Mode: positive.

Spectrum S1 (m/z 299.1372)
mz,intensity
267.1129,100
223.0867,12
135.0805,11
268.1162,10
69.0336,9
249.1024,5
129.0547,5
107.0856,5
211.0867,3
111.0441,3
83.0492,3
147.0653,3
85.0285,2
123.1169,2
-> Fragments with one fitting formula: 135.0805 C9H11O+, 129.0547 C6H9O3+, 69.0336 C4H5O+. tR 3.4 min.

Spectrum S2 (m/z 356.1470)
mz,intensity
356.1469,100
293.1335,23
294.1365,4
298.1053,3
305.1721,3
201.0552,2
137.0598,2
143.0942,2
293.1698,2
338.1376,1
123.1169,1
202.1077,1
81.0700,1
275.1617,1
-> The ion is C18H23NNaO5+. Another ion of the same compound would help confirm this. tR 3.3 min.

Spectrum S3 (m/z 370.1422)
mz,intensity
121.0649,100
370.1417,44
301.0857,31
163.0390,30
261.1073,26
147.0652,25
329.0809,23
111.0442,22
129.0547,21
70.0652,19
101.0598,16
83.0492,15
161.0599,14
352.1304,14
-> Ion formula probably C18H25ClNO5+. tR 3.0 min.
Fragment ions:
  70.0652 C4H8N+
  83.0492 C5H7O+
  101.0598 C5H9O2+
  111.0442 C6H7O2+
  121.0649 C8H9O+
  129.0547 C6H9O3+
  147.0652 C6H11O4+
  161.0599 C10H9O2+
  163.0390 C9H7O3+
  301.0857 C17H16ClNO2+•
  352.1304 C18H23ClNO4+ loss of H2O
  370.1417 precursor

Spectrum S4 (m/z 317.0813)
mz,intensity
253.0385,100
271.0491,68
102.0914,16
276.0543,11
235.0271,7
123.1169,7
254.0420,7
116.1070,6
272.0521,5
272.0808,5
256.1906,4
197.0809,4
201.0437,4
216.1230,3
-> Fragments with one fitting formula: 123.1169 C9H15+, 116.1070 C6H14NO+, 102.0914 C5H12NO+. tR 2.7 min.

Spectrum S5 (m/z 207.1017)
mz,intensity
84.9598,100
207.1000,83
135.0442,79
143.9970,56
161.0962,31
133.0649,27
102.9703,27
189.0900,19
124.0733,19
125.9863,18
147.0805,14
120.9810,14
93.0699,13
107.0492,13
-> Losses from the precursor: CH2O2 to 161.0962, C2H4O2 to 147.0805. Fragments with one fitting formula: 107.0492 C7H7O+, 93.0699 C7H9+. tR 2.4 min.

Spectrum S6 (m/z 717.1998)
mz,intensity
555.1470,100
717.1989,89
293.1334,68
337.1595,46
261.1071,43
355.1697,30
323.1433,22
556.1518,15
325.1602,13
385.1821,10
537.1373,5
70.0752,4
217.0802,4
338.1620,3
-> Ion formula probably C32H38NaO17+. tR 3.4 min.
Fragment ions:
  293.1334 C23H17+
  323.1433 C24H19O+
  337.1595 C25H21O+
  355.1697 C25H23O2+
  537.1373 C26H26NaO11+
  555.1470 C26H28NaO12+
  717.1989 precursor

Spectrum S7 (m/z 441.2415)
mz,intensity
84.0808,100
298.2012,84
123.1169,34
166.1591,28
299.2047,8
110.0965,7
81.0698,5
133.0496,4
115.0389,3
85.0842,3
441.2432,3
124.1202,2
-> Formula candidates: C22H37N2O5S+, score 0.57. If C22H37N2O5S+: fragments: 298.2012 C16H28NO4+, 166.1591 C11H20N+, 123.1169 C9H15+, 110.0965 C7H12N+, 84.0808 C5H10N+, 81.0698 C6H9+. tR 2.6 min.

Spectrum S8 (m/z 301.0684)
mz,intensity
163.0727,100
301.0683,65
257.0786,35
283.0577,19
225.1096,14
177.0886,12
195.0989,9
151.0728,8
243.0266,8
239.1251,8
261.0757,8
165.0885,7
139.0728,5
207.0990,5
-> Likely formula C14H14O6 ([M+Na]+, ion C14H14NaO6+). tR 3.5 min.

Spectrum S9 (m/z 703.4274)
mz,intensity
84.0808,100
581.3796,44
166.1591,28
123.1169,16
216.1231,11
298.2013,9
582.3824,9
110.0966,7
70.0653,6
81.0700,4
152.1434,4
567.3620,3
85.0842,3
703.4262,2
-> Fragments with one fitting formula: 166.1591 C11H20N+, 123.1169 C9H15+, 110.0966 C7H12N+, 84.0808 C5H10N+, 70.0653 C4H8N+. tR 3.0 min.

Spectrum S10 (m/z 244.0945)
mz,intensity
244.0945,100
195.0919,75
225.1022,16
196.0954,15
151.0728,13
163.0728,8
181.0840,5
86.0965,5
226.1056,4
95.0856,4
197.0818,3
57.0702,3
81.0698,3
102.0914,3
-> Likely formula C12H15NO3 ([M+Na]+, ion C12H15NNaO3+). tR 2.6 min.

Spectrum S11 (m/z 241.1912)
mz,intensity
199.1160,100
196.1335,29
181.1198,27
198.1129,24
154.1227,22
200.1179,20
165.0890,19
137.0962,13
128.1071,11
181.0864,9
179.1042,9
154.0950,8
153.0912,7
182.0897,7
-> Likely formula C13H21NO2 ([M+NH4]+, ion C13H25N2O2+). Some main peaks are unassigned, so the spectrum may be mixed. tR 3.0 min.

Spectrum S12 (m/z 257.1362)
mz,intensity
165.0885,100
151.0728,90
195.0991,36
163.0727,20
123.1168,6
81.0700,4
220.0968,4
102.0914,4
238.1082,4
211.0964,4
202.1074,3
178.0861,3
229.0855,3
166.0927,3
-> Ion formula probably C9H17N6O3+. tR 3.0 min.
Fragment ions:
  102.0914 C5H12NO+
  163.0727 C6H7N6+ loss of C3H10O3
  165.0885 C6H9N6+ loss of C3H8O3
  195.0991 C7H11N6O+ loss of C2H6O2
Structure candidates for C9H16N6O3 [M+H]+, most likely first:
  COCNc1nc(NCC=O)nc(NCOC)n1 11%
  N-[4,6-bis(methoxymethylamino)-1,3,5-triazin-2-yl]acetamide, COCNc1nc(NCOC)nc(NC(C)=O)n1 5%
  not listed 84%

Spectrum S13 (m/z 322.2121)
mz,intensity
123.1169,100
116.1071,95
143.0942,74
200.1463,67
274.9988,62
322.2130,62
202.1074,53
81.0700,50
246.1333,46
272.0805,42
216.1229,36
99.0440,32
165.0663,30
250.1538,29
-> Fragments with one fitting formula: 123.1169 C9H15+, 116.1071 C6H14NO+, 99.0440 C5H7O2+, 81.0700 C6H9+. tR 2.9 min.

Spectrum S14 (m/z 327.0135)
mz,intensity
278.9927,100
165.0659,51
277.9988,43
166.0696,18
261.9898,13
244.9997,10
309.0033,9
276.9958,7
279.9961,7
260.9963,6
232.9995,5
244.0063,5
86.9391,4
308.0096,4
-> Likely metal adduct ion. tR 3.5 min.

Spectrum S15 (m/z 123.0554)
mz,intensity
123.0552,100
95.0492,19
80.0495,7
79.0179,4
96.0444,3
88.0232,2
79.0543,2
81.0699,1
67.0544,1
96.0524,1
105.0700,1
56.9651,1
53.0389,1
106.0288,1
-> The ion is C6H7N2O+. tR 3.3 min.

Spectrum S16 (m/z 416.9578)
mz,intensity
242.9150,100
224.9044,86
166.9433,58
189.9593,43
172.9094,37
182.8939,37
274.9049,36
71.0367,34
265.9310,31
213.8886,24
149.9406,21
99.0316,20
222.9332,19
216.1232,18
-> Likely inorganic or metal-containing ion. tR 3.5 min.

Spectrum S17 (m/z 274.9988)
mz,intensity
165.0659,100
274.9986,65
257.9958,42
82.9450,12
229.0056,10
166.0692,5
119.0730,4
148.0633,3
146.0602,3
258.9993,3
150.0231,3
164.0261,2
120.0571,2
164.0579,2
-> Probably not a sample metabolite as such: calcium adduct ion, CaC7H10N3O4Cl+. tR 3.5 min.

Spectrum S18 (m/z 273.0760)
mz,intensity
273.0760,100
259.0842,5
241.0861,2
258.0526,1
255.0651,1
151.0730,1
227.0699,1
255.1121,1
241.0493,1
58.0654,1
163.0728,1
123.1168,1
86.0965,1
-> Losses from the precursor: H2O to 255.0651, CH4O to 241.0493, CH2O2 to 227.0699. Fragments with one fitting formula: 86.0965 C5H12N+, 58.0654 C3H8N+. tR 3.2 min.

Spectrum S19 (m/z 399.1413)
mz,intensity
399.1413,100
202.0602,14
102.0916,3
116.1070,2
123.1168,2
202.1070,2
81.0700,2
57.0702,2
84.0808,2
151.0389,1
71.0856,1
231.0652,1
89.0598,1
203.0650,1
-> Fragments with one fitting formula: 123.1168 C9H15+, 116.1070 C6H14NO+, 102.0916 C5H12NO+, 89.0598 C4H9O2+, 84.0808 C5H10N+, 81.0700 C6H9+, 71.0856 C5H11+, 57.0702 C4H9+. tR 3.2 min.

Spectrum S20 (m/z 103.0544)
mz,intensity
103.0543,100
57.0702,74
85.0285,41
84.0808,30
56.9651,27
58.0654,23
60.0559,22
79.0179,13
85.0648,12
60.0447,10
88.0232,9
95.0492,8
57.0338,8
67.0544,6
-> No annotation. tR 2.7 min.

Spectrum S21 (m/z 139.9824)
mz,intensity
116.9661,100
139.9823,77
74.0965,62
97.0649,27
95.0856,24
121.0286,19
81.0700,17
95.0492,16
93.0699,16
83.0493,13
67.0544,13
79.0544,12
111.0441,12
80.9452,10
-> No confident match or formula. tR 2.6 min.

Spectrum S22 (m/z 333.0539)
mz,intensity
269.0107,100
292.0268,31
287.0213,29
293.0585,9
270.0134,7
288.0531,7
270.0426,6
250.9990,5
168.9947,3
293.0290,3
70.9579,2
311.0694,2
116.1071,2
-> Ion formula probably C15H13N2O5S+. Another ion of the same compound would help confirm this. Some main peaks are unassigned, so the spectrum may be mixed. tR 2.7 min.

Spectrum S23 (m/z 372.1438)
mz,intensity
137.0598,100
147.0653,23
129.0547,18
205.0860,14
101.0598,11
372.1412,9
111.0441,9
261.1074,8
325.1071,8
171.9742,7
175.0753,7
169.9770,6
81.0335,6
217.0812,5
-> Ion formula probably C20H22NO6+. Another ion of the same compound would help confirm this. tR 3.5 min.
Fragment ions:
  81.0335 C5H5O+
  101.0598 C5H9O2+
  111.0441 C6H7O2+
  129.0547 C6H9O3+
  137.0598 C8H9O2+
  147.0653 C6H11O4+
  175.0753 C11H11O2+
  205.0860 C12H13O3+
  325.1071 C19H17O5+ loss of CH5NO
  372.1412 precursor

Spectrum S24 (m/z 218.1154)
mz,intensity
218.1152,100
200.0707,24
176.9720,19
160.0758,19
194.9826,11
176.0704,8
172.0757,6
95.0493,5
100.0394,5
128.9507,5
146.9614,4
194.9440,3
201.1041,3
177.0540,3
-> The ion is C11H17NNaO2+. Another ion of the same compound would help confirm this. tR 3.0 min.

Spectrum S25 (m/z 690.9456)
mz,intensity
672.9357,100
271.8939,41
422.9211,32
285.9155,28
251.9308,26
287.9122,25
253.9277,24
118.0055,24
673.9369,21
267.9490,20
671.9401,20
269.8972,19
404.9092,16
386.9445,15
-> Likely inorganic or metal-containing ion. tR 3.5 min.

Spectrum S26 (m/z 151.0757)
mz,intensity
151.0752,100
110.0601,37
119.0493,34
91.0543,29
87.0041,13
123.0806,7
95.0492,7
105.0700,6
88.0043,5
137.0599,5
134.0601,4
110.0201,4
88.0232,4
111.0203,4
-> The ion is C9H11O2+. tR 3.6 min.
Fragment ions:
  91.0543 C7H7+ loss of C2H4O2
  95.0492 C6H7O+ loss of C3H4O
  105.0700 C8H9+ loss of CH2O2
  119.0493 C8H7O+ loss of CH4O
  123.0806 C8H11O+ loss of CO
  137.0599 C8H9O2+ loss of CH2
  151.0752 precursor
Structure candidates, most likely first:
  2-Methoxy-4-vinylphenol, C=Cc1ccc(O)c(OC)c1 as [M+H]+ 8%
  4-(1-hydroxyethyl)-2-methoxyphenol, COc1cc(C(C)O)ccc1O as [M+H-H2O]+ 5%
  not listed 87%

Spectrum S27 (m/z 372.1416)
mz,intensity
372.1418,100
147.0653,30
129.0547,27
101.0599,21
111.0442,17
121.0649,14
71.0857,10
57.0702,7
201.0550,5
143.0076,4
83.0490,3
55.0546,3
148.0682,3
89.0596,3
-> Ion formula probably C18H23NNaO6+. Another ion of the same compound would help confirm this. tR 2.8 min.
Fragment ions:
  55.0546 C4H7+
  57.0702 C4H9+
  71.0857 C5H11+
  83.0490 C5H7O+
  89.0596 C4H9O2+
  101.0599 C5H9O2+
  111.0442 C6H7O2+
  121.0649 C8H9O+
  129.0547 C6H9O3+
  147.0653 C6H11O4+
  201.0550 C12H9O3+
  372.1418 precursor

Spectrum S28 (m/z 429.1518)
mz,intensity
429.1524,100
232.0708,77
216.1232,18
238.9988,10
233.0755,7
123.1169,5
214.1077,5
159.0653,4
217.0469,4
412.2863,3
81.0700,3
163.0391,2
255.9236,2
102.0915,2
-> Tentatively COc1cc(C(O)C(CO)Oc2c(OC)cc(C=CCO)cc2OC)ccc1O (C21H26O8, [M+Na]+). tR 3.5 min.
Fragment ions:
  123.1169 C9H15+
  159.0653 C7H11O4+
  217.0469 C10H10NaO4+
  232.0708 C11H13NaO4+•
  429.1524 precursor
Structure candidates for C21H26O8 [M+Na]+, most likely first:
  COc1cc(C(O)C(CO)Oc2c(OC)cc(C=CCO)cc2OC)ccc1O 54%
  COc1ccc(C(O)C(CO)Oc2c(OC)cc(C=CCO)cc2OC)cc1O 4%
  not listed 42%

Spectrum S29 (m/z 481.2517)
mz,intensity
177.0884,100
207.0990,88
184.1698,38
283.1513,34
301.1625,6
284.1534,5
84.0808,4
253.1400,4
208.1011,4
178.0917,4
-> Ion formula probably C22H38N2NaO8+. Another ion of the same compound would help confirm this. tR 3.2 min.
Fragment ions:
  84.0808 C5H10N+
  177.0884 C9H14NaO2+
  184.1698 C11H22NO+
  207.0990 C10H16NaO3+
  253.1400 C9H21N2O6+
  283.1513 C13H24NaO5+
  301.1625 C13H26NaO6+

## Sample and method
Instrument: Q Exactive
Study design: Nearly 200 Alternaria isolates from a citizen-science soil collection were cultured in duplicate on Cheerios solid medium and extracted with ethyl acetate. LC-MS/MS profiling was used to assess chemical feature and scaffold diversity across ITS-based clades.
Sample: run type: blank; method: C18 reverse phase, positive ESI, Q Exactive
Title: Chemical and Genetic Fungal Diversity
